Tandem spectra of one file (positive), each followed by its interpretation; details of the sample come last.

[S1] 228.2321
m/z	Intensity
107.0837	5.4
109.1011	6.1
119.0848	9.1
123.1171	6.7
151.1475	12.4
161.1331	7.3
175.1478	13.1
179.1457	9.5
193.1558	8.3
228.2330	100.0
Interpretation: Ion formula probably C14H30NO+. Elutes at 6.3 min.

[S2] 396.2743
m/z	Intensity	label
105.0701	11.3	C8H9+
123.0805	7.5	C8H11O+
133.0651	26.7	C9H9O+
151.0759	100.0	C9H11O2+
152.0790	10.4
161.1325	7.9	C12H17+
169.0858	6.7	C9H13O3+
179.1427	12.1	C12H19O+
197.1538	3.8
347.2217	7.9	C21H31O4+ loss of CH7NO
Interpretation: Likely formula C22H34O5 ([M+NH4]+, ion C22H38NO5+). Estimated probability 0.88. Elutes at 4.9 min.

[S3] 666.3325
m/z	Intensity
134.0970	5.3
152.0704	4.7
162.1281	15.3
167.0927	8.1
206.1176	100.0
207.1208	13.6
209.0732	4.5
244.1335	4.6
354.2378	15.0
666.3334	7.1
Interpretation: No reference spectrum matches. No confident formula. Small ions: 162.1281 C11H16N+, 134.0970 C9H12N+. Elutes at 5.5 min.

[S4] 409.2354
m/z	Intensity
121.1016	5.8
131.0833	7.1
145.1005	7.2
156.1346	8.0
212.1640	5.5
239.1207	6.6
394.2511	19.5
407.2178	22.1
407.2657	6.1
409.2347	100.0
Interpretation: Ion formula C24H34NaO4+; adduct and structure open. Another ion of the same compound would help confirm this. Elutes at 5.9 min.

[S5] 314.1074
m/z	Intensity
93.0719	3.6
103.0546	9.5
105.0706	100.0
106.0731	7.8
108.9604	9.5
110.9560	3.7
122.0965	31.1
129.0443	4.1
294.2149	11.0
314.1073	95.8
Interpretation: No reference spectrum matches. No confident formula. Small ions: 122.0965 C8H12N+, 105.0706 C8H9+, 103.0546 C8H7+. Elutes at 4.8 min.

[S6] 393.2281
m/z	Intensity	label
99.0263	19.1
105.0692	35.2	C8H9+
123.0800	20.0	C8H11O+
128.0646	13.2
131.0843	12.5	C10H11+
133.0647	29.3	C9H9O+
151.0751	100.0	C9H11O2+
178.0669	26.9
315.1909	33.3
347.2250	15.1
Interpretation: Likely formula C22H32O6 ([M+H]+, ion C22H33O6+). Estimated probability 0.80. Elutes at 5.1 min.

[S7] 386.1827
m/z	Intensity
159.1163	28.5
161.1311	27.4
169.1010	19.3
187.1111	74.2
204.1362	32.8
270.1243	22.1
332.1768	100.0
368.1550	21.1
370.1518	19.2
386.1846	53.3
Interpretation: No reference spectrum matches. No confident formula. Small ions: 169.1010 C13H13+, 159.1163 C12H15+. Elutes at 5.3 min.

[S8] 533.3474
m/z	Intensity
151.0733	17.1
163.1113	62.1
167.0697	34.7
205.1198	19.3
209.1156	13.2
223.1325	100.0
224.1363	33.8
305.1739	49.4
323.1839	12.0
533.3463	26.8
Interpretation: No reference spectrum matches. No confident formula. Elutes at 4.5 min.

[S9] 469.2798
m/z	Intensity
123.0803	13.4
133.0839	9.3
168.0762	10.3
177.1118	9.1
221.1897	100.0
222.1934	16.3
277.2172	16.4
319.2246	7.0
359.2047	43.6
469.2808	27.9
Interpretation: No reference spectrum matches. No confident formula. Small ions: 168.0762 C7H10N3O2+. Elutes at 5.5 min.

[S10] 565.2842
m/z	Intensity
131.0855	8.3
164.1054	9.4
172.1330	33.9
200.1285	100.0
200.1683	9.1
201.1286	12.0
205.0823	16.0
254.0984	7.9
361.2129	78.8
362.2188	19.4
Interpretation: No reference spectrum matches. No confident formula. Small ions: 131.0855 C10H11+. Elutes at 4.6 min.

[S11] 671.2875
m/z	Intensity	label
140.1070	5.0	C8H14NO+
168.1003	6.5
188.0548	4.8	C7H10NO5+
189.1024	6.8	C11H13N2O+
208.0956	3.9
267.0545	6.7
555.2399	40.4
556.2416	13.0
557.2406	3.9
671.2870	100.0	C35H44N4NaO6S+ precursor
Interpretation: Likely formula C35H44N4O6S ([M+Na]+, ion C35H44N4NaO6S+). Likely class: Carboxylic acids and derivatives. Another ion of the same compound would help confirm this. Estimated probability 0.81. Elutes at 6.0 min.

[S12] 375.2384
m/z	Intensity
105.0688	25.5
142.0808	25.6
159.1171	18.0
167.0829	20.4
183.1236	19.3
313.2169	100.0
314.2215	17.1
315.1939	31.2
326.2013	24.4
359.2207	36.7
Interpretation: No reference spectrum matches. No confident formula. Small ions: 159.1171 C12H15+. Elutes at 4.5 min.

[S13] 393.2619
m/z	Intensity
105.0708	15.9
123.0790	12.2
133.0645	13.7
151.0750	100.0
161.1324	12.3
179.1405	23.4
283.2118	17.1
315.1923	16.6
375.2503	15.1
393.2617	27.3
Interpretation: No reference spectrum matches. Candidate ion formulas, none certain: C21H38NaO5+ (score 0.12, explains 71%). Losses from the precursor: H2O to 375.2503. Small ions: 161.1324 C12H17+, 105.0708 C8H9+. Elutes at 5.2 min.

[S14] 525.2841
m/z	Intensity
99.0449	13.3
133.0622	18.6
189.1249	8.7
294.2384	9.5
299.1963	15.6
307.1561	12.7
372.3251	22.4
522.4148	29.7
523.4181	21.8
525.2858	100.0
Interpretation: Ion formula probably C31H41O7+. Another ion of the same compound would help confirm this. Elutes at 6.1 min.

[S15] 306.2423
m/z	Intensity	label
105.0684	9.8
121.1006	14.1	C9H13+
147.1179	14.1	C11H15+
150.0898	14.0
163.1490	16.9	C12H19+
192.1371	9.6	C12H18NO+
231.1783	12.6
288.2318	100.0	C19H30NO+ loss of H2O
289.2374	39.1
306.2405	20.7
Interpretation: Ion formula probably C19H32NO2+. A better scan would help confirm this. Estimated probability 0.81. Elutes at 5.3 min.

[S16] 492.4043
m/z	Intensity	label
196.1696	30.1	C12H22NO+
290.2464	16.3	C19H32NO+
308.2601	14.9	C19H34NO2+
344.1996	9.9
386.3399	10.2	C26H44NO+
456.3826	13.2	C30H50NO2+ loss of 2 H2O
457.3829	12.3
474.3940	57.1	C30H52NO3+ loss of H2O
475.3937	19.4
492.4049	100.0	C30H54NO4+ precursor
Interpretation: Likely formula C30H53NO4 ([M+H]+, ion C30H54NO4+). Estimated probability 0.72. Elutes at 6.0 min.

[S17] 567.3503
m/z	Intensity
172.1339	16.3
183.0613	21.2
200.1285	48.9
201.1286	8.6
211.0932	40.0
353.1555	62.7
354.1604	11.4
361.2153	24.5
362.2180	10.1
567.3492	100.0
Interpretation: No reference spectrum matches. No confident formula. Small ions: 172.1339 C9H18NO2+. Elutes at 4.8 min.

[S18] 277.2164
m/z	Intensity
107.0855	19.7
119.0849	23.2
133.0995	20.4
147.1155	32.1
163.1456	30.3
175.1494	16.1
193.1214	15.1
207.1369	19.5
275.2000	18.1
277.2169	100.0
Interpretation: Ion formula C18H29O2+; adduct and structure open. A better scan would help confirm this. Elutes at 4.8 min.

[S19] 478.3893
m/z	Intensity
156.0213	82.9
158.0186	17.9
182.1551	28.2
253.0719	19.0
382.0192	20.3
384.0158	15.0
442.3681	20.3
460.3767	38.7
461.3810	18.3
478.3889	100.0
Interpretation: Ion formula probably C29H52NO4+. Elutes at 5.3 min.

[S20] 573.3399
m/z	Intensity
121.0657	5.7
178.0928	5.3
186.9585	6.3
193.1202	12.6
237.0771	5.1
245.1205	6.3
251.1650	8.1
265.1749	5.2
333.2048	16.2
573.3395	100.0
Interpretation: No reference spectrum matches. No confident formula. Small ions: 121.0657 C8H9O+. Elutes at 4.5 min.

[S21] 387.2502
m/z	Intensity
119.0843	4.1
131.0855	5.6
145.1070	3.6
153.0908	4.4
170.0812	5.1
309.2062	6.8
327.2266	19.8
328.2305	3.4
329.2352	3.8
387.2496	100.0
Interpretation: Ion formula C22H36NaO4+; adduct and structure open. A better scan would help confirm this. Elutes at 5.1 min.

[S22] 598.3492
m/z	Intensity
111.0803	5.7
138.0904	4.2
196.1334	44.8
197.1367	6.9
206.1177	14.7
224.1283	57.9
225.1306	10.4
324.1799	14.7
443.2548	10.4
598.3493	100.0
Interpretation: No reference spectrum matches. Candidate ion formulas, none certain: C33H48N3O7+ (score 0.20, explains 95%). Elutes at 6.0 min.

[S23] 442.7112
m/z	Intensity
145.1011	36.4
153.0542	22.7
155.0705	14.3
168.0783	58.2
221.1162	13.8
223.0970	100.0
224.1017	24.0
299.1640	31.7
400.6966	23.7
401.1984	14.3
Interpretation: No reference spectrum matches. No confident formula. Small ions: 145.1011 C11H13+. Elutes at 5.7 min.

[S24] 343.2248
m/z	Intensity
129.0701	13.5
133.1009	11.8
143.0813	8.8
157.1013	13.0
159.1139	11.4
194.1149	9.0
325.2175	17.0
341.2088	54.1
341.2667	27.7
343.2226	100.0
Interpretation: Ion formula probably C20H32NaO3+. Elutes at 5.9 min.

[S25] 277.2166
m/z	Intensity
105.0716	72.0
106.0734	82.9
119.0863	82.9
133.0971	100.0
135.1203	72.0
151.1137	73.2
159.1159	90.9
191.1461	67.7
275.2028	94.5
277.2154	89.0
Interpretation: Likely formula C18H28O2 ([M+H]+, ion C18H29O2+). Some main peaks are unassigned, so the spectrum may be mixed. Elutes at 5.9 min.

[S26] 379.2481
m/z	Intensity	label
95.0862	4.0	C7H11+
105.0701	15.0	C8H9+
109.0651	3.7
123.0806	7.7	C8H11O+
133.0654	36.4	C9H9O+
151.0763	100.0	C9H11O2+
152.0789	7.6
161.1330	8.7	C12H17+
169.0864	5.4	C9H13O3+
179.1430	10.5	C12H19O+
Interpretation: Likely formula C22H34O5 ([M+H]+, ion C22H35O5+). Estimated probability 0.84. Elutes at 4.9 min.

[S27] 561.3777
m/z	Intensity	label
163.1120	50.6	C11H15O+
167.0692	53.0	C9H11O3+
191.1086	18.7
205.1228	18.8	C13H17O2+
223.1322	100.0	C13H19O3+
224.1355	17.7
263.1656	23.2	C16H23O3+
305.1732	56.1	C18H25O4+
323.1843	18.2	C18H27O5+
561.3776	47.7	C33H53O7+ precursor
Interpretation: Ion formula probably C33H53O7+. Estimated probability 0.63. Elutes at 6.0 min.

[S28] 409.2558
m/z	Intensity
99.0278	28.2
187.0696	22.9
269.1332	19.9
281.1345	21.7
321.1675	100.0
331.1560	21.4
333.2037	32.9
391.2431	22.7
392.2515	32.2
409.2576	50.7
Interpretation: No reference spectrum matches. No confident formula. Losses from the precursor: H2O to 391.2431. Elutes at 4.7 min.

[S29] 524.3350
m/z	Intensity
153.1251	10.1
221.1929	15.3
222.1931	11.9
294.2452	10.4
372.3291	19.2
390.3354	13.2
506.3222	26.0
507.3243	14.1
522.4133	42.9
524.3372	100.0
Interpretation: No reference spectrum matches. No confident formula. Losses from the precursor: H2O to 506.3222. Elutes at 6.1 min.

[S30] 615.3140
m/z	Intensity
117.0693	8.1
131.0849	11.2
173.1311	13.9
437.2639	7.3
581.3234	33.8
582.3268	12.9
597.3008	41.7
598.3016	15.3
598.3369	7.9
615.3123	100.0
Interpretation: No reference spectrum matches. No confident formula. Losses from the precursor: H2O to 597.3008, H2S to 581.3234. Small ions: 131.0849 C10H11+, 117.0693 C9H9+. Elutes at 6.0 min.

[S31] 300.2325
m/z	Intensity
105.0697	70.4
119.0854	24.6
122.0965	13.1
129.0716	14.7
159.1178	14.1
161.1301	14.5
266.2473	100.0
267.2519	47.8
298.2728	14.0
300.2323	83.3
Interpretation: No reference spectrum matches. No confident formula. Small ions: 159.1178 C12H15+, 122.0965 C8H12N+, 119.0854 C9H11+, 105.0697 C8H9+. Elutes at 5.4 min.

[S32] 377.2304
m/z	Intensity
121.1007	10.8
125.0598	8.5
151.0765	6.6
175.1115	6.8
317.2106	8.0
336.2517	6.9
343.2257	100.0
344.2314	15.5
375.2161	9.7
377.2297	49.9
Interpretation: Ion formula probably C20H34NaO5+. A better scan would help confirm this. Elutes at 5.7 min.

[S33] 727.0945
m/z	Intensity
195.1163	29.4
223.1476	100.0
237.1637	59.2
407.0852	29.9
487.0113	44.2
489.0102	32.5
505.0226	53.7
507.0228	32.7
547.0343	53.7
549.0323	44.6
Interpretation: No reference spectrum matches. No confident formula. Elutes at 5.8 min.

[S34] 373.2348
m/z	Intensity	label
105.0693	10.2	C8H9+
121.0666	7.7
133.0992	7.9
145.1002	8.9	C11H13+
229.1581	29.9	C16H21O+
293.2068	12.3	C16H30NaO3+ loss of C5H4O
343.2275	35.8
344.2299	8.8
371.2790	8.6
373.2343	100.0	C21H34NaO4+ precursor
Interpretation: Likely formula C21H34O4 ([M+Na]+, ion C21H34NaO4+). Estimated probability 1.00. Elutes at 6.0 min.
Candidates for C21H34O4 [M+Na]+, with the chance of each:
- Tetrahydrocorticosterone, CC12CC(O)C3C(CCC4CC(O)CCC43C)C1CCC2C(=O)CO 0.39
- Tetrahydrodeoxycortisol, CC12CCC(O)CC1CCC1C2CCC2(C)C1CCC2(O)C(=O)CO 0.10
- Pregnanetriolone, CC(O)C1(O)CCC2C3CCC4CC(O)CCC4(C)C3C(=O)CC21C 0.08
- CC1(C)OCCC2(C)C(CCC3(C)C2CCC2(O)C(=O)CCC23C)O1 0.06
- something else 0.37

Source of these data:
Organism: Cyanobacteria
Instrument: maXis
Dataset: Cyanobacteria Plate 32 33 34
Keywords: cyanobacterial extracts
